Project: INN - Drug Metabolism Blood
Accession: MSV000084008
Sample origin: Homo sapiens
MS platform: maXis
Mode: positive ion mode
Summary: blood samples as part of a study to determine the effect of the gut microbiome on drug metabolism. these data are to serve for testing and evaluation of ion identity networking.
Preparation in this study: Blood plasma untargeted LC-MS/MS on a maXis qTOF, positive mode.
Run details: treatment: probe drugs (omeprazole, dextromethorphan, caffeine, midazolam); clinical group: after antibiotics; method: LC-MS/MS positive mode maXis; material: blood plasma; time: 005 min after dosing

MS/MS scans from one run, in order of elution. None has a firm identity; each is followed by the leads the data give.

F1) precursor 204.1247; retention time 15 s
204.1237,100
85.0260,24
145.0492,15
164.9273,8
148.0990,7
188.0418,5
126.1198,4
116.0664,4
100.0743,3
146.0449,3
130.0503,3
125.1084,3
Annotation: Ion formula probably C9H18NO4+.

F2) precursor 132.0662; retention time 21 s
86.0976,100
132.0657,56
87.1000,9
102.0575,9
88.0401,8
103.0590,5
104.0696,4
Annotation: Ion formula probably C5H10NO3+. A better scan would help confirm this.

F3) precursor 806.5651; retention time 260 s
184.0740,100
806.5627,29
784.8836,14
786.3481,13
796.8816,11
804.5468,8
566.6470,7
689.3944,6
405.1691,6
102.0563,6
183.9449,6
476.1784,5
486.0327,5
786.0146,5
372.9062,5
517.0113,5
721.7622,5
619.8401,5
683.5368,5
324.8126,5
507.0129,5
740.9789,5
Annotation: Ion formula probably C46H81NO8P+.

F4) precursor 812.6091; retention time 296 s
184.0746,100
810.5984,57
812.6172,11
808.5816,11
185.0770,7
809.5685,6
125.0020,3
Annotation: Probably PC 38:4, C46H84NO8P, as [M+H]+. The selected precursor is its M+2 isotope peak.

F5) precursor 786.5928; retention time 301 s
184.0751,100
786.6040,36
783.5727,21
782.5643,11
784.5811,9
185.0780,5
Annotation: The ion is C44H85NO8P+. Likely class: Glycerophospholipids. A better scan would help confirm this.

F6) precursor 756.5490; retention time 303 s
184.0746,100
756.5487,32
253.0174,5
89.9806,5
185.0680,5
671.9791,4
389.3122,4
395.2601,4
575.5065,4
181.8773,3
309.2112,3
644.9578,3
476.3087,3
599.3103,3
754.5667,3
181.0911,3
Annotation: A weak lead: PC 34:3, C42H78NO8P, [M+H]+.

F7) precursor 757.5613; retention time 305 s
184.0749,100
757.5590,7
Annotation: A weak lead: PC 34:3, C42H78NO8P, [M+H]+. The selected precursor is its M+1 isotope peak.

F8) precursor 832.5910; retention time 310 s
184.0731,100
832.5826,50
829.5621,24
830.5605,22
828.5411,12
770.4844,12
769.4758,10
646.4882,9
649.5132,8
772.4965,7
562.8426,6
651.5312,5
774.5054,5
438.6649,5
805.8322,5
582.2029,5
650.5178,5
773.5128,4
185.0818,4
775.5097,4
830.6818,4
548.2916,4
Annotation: Ion formula probably C46H84NNaO8P+. Another ion of the same compound would help confirm this.

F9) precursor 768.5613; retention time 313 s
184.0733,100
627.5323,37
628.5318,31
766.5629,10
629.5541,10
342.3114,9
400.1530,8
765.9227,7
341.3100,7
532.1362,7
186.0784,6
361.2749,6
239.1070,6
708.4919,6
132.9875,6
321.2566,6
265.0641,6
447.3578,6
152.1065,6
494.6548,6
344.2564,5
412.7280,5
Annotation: Ion formula probably C43H79NO8P+. Likely class: Glycerophospholipids.

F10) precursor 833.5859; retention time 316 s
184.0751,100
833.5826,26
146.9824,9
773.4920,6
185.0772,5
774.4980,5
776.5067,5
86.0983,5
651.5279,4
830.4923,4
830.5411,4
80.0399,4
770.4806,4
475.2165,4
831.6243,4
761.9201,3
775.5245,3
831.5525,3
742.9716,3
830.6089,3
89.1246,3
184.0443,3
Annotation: A weak lead: PC 40:7, C48H82NO8P, [M+H]+. The selected precursor is its M+1 isotope peak.

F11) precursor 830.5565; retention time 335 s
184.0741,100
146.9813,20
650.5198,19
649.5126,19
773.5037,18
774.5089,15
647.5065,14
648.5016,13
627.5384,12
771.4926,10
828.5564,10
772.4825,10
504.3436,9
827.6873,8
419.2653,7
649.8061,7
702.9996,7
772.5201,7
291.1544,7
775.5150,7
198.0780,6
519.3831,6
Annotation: Ion formula probably C44H81NO11P+.

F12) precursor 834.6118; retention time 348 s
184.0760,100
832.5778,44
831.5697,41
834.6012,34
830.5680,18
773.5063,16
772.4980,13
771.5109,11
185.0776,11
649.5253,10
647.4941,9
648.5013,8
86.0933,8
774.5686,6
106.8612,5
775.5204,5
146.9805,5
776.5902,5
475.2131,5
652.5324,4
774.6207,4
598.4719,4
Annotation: Ion formula probably C48H85NO8P+. A better scan would help confirm this.

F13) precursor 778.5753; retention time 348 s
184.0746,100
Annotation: C45H81NO7P+; most likely C45H80NO7P as [M+H]+. No structure assigned. Likely class: Glycerophospholipids.

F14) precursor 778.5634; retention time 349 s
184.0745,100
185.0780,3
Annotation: C41H81NO10P+; most likely C41H80NO10P as [M+H]+. No structure assigned.

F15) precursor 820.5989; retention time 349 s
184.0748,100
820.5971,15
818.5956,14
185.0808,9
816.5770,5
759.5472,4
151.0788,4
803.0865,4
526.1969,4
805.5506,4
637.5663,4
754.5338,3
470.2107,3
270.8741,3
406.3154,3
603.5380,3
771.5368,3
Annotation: Ion formula probably C46H88KNO6P+. Another ion of the same compound would help confirm this.

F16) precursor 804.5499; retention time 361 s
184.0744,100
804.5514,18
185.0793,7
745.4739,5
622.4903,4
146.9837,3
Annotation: C46H79NO8P+; most likely C46H78NO8P as [M+H]+. No structure assigned.

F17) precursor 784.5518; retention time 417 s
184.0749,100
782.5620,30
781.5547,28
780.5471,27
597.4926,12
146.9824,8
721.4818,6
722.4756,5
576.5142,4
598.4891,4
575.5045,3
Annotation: Ion formula probably C43H79NO9P+.

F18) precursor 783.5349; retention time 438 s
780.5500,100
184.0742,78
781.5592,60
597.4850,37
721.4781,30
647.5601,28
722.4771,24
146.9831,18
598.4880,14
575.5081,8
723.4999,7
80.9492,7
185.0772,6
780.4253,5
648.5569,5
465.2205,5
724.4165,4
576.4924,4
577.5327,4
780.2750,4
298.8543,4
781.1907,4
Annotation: Ion formula probably C42H76N2O9P+. A better scan would help confirm this.

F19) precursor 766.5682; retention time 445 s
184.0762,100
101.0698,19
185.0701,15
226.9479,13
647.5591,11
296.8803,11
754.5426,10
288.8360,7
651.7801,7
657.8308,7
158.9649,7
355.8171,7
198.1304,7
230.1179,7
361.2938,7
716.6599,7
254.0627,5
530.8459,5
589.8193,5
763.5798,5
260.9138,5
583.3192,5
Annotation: Ion formula probably C44H81NO7P+. A better scan would help confirm this.

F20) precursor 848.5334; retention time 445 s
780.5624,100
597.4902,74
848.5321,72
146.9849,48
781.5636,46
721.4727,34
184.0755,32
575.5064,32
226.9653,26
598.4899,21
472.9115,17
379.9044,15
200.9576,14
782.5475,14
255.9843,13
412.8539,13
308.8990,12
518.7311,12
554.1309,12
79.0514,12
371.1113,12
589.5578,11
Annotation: Ion formula probably C45H80NNaO10P+. Another ion of the same compound would help confirm this.

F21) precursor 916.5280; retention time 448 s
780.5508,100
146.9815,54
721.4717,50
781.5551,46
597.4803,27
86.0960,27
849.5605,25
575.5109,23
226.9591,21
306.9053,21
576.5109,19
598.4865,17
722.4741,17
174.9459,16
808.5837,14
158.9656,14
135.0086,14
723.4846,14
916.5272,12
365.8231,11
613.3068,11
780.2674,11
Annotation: Ion formula probably C46H78NO17+. A better scan would help confirm this.
